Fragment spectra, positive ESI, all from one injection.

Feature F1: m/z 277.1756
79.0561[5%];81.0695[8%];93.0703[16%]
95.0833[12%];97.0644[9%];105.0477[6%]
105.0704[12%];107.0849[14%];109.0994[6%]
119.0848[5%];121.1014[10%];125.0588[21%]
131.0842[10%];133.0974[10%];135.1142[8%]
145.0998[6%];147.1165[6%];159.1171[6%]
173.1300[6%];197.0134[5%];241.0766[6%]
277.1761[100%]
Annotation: Ion formula probably C15H26NaO3+. A better scan would help confirm this. RT = 330 s.
Chance of each structure for C15H26O3 [M+Na]+: 6-Acetoxydihydrotheaspirane, CC(=O)OC1(C)CCCC(C)(C)C12CCC(C)O2: 43% | none of these: 57%

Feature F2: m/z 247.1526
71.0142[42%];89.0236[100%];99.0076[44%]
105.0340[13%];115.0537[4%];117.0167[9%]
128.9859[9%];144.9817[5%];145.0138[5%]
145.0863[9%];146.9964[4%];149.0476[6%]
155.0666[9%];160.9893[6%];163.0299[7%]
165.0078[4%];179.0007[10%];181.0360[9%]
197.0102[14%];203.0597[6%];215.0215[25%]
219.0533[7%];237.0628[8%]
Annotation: C12H23O5+; most likely C12H22O5 as [M+H]+. No structure assigned. A better scan would help confirm this. RT = 325 s.
Chance of each structure for C12H22O5 [M+H]+: dibutyl (s)-malate, CCCCOC(=O)CC(O)C(=O)OCCCC: 10% | none of these: 90%

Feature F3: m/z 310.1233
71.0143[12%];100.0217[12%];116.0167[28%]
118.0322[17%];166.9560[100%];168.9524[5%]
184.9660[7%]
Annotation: Assigned ions: 166.9560 C3H4O4PS+, 118.0322 C4H8NOS+, 116.0167 C4H6NOS+, 100.0217 C4H6NS+. Ion formula probably C12H25NO4PS+. RT = 303 s.
Chance of each structure for C12H24NO4PS [M+H]+: CCCCOP(=O)(OCCCC)SC=CC(=O)NC (in silico): 13% | none of these: 87%

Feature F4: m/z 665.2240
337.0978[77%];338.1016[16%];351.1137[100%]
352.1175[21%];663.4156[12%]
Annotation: Formula candidates: C28H41O18+ (85% of fragment height). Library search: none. RT = 385 s

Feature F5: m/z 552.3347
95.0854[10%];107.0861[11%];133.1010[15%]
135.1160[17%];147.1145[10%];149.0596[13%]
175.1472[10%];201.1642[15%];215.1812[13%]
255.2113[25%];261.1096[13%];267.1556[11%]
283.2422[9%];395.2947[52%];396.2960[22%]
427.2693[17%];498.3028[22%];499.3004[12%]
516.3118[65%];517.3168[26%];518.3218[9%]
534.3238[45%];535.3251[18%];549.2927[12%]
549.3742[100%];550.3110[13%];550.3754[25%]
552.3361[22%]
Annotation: Precursor loses H2O to 534.3238, 2 H2O to 516.3118, 3 H2O to 498.3028. Ion formula probably C30H50NO6S+. A better scan would help confirm this. RT = 314 s

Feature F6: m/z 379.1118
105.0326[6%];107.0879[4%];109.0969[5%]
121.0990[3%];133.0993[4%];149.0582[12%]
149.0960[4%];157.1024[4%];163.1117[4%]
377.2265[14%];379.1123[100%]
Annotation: Ion formula probably C20H20NaO6+. A better scan would help confirm this. RT = 337 s

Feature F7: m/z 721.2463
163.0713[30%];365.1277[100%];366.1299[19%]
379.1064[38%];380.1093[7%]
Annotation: Formula candidates: C33H41N2O16+ (87% of fragment height). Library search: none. RT = 400 s

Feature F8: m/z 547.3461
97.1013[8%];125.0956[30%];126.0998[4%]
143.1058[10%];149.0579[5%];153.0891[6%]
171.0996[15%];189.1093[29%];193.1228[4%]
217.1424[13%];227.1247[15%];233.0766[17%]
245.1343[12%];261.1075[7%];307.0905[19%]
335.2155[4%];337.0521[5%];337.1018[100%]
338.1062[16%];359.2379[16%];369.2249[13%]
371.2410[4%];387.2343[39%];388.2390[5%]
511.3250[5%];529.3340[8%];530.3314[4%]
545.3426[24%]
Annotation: Ion formula probably C28H51O10+. A better scan would help confirm this. Some main peaks are unassigned, so the spectrum may be mixed. RT = 338 s

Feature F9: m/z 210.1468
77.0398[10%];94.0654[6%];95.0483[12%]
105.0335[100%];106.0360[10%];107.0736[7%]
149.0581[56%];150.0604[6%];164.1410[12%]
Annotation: Precursor loses CH2O2 to 164.1410. Ion formula probably C12H20NO2+. A better scan would help confirm this. RT = 340 s

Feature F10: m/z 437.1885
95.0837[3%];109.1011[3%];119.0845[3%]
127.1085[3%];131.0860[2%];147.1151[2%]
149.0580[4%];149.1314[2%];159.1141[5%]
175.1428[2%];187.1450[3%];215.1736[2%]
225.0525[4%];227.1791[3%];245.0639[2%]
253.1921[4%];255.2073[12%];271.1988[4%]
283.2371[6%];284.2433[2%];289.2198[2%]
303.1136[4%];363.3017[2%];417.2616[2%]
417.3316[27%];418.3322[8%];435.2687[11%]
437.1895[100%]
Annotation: Ion formula probably C24H30NaO6+. A better scan would help confirm this. RT = 349 s

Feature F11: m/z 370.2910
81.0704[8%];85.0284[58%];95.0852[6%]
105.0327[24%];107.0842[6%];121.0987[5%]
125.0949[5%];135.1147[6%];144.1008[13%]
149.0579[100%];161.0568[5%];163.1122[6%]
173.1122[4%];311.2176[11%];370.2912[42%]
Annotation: Precursor loses C3H9N to 311.2176. Ion formula C21H40NO4+; adduct and structure open. A better scan would help confirm this. RT = 359 s

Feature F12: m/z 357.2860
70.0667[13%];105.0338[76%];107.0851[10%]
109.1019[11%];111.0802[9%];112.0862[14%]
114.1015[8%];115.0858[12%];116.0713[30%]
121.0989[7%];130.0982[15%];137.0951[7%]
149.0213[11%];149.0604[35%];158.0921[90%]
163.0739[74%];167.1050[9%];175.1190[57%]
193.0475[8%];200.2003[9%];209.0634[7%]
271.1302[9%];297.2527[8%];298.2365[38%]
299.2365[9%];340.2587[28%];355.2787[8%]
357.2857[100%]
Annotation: Precursor loses NH3 to 340.2587. Fragment formulas: 175.1190 C6H15N4O2+, 158.0921 C6H12N3O2+, 105.0338 C7H5O+. [M+H]+ of C18H36N4O3; a weak lead is Arg-C12:0, CCCCCCCCCCCC(=O)NC(CCCNC(=N)N)C(=O)O or something close to it. RT = 312 s.
Chance of each structure for C18H36N4O3 [M+H]+: Arg-C12:0, CCCCCCCCCCCC(=O)NC(CCCNC(=N)N)C(=O)O: 44% | 2-amino-5-[carbamimidoyl(dodecanoyl)amino]pentanoic acid, CCCCCCCCCCCC(=O)N(CCCC(N)C(=O)O)C(=N)N: 3% | none of these: 53%

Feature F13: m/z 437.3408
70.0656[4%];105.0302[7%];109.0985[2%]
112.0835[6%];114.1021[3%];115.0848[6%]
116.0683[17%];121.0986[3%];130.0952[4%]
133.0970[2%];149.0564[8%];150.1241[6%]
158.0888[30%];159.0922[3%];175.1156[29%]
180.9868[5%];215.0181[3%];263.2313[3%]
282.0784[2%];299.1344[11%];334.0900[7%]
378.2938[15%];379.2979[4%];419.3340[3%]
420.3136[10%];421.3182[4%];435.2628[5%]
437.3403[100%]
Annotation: Precursor loses NH3 to 420.3136. Small ions: 70.0656 C4H8N+. No formula scored well. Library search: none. RT = 377 s

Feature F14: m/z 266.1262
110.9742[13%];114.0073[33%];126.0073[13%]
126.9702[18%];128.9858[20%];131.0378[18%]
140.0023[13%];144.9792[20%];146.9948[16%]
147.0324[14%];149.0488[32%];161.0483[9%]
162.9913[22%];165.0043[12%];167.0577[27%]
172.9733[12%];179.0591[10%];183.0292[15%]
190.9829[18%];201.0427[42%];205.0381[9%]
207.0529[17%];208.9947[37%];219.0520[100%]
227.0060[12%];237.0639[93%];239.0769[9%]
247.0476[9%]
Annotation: Precursor loses C3H9N to 207.0529. No formula scored well. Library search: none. RT = 327 s

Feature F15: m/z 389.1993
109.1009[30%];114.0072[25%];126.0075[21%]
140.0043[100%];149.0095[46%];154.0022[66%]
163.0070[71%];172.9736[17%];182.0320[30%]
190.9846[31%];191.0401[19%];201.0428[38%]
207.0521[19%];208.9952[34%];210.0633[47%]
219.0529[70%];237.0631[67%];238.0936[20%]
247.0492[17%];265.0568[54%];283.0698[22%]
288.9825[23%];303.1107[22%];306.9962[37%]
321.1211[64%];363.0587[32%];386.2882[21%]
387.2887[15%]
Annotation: No formula scored well. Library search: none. RT = 326 s

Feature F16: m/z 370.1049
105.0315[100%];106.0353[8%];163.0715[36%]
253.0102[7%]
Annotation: Formula candidates: C16H18F2N3O3S+ (90% of fragment height). The first would be C16H17F2N3O3S as [M+H]+. Assuming C16H18F2N3O3S+: main product ions: 253.0102 C10H6FN2O3S+, 163.0715 C6H12FN2S+, 105.0315 C2H5N2O3+. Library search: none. RT = 405 s

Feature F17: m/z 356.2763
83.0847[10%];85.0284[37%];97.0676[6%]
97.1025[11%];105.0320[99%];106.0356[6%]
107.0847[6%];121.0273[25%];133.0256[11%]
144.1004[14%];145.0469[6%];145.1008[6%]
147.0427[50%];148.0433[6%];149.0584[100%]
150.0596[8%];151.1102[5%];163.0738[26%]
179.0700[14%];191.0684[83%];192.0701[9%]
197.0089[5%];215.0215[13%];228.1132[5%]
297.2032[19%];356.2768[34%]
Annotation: Precursor loses C3H9N to 297.2032. Ion formula C20H38NO4+; adduct and structure open. Class: Fatty Acyls. A better scan would help confirm this. RT = 342 s

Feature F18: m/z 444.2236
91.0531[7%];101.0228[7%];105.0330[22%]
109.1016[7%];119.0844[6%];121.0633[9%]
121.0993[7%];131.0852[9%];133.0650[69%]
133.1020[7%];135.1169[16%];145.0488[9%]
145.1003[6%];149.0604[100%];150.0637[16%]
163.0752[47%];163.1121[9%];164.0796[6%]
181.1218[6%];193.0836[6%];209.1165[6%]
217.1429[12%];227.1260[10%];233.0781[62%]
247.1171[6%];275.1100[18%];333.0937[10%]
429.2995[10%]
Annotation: C21H34NO9+; most likely C21H30O9 as [M+NH4]+. No structure assigned. A better scan would help confirm this. RT = 306 s

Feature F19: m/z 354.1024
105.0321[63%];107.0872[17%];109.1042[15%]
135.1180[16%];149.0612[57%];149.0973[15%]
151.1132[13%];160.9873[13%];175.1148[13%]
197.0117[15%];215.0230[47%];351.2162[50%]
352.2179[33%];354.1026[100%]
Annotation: Small ions: 135.1180 C10H15+, 107.0872 C8H11+. No formula scored well. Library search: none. RT = 315 s

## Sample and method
Sample origin: Homo sapiens
Instrument: maXis
Preparation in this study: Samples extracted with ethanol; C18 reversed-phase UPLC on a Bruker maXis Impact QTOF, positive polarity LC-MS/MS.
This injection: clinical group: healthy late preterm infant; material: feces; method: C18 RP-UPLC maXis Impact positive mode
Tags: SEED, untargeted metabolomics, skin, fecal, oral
